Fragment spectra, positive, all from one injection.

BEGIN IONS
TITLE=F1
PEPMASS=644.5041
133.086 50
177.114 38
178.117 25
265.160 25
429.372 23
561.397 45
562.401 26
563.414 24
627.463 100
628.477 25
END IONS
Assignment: Best ion formula, uncertain: C34H71NNaO8+. This ion alone may not settle the call. Observed at 396 s.

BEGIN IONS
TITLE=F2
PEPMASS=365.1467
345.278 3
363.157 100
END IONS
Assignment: Best ion formula, uncertain: C19H22N2NaO4+. This ion alone may not settle the call. Much of the strong signal is not assigned to this ion. Observed at 337 s.

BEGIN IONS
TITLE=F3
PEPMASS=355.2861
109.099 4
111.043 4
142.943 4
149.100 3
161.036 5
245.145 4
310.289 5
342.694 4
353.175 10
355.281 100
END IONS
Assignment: Best ion formula, uncertain: C21H39O4+. A better scan would help confirm this. Observed at 410 s.

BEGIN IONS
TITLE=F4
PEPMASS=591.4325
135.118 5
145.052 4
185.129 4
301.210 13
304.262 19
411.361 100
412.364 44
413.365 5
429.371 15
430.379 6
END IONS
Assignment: Ion C35H59O7+, likely [M+H]+ of C35H58O7; structure open. Observed at 433 s.
Fragment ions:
  m/z 185.129 C14H17+
  m/z 411.361 C29H47O+ (loss of C6H12O6)
  m/z 429.371 C29H49O2+ (loss of C6H10O5)
Candidates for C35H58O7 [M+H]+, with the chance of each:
  CCC(CCC(C)C1CCC2C3C(=O)C=C4CC(OC5OC(CO)C(O)C(O)C5O)CCC4(C)C3CCC12C)C(C)C (0.47)
  something else (0.53)

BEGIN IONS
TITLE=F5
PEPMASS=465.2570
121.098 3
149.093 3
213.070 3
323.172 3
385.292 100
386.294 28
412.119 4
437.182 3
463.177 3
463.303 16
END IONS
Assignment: Tentatively CCCCCCCCCCCCOCCOCCOCCOCCOP(=O)(O)O or a related isomer (C20H43O8P, [M+Na]+). This ion alone may not settle the call. Observed at 384 s.
Fragment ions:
  m/z 385.292 C20H42NaO5+ (loss of HPO3)

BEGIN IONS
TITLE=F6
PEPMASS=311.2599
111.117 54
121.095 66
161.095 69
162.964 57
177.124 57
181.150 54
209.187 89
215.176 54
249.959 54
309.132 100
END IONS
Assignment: Best ion formula, uncertain: C19H35O3+. A better scan would help confirm this. Observed at 422 s.

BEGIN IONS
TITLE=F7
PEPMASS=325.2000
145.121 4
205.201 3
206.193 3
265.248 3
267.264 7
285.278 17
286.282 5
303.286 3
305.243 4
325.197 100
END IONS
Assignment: Best ion formula, uncertain: C16H30NaO5+. This ion alone may not settle the call. Observed at 404 s.

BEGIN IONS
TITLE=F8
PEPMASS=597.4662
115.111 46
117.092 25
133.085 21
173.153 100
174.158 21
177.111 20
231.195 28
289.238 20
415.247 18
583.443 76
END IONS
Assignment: Best ion formula, uncertain: C30H65N2O9+. This ion alone may not settle the call. Observed at 397 s.
Fragment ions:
  m/z 115.111 C7H15O+
  m/z 117.092 C6H13O2+
  m/z 133.085 C6H13O3+
  m/z 173.153 C10H21O2+
  m/z 177.111 C8H17O4+
  m/z 231.195 C13H27O3+
  m/z 583.443 C29H63N2O9+ (loss of CH2)

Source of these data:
Source: Homo sapiens
Acquired on: maXis
Material: skin swab
Project: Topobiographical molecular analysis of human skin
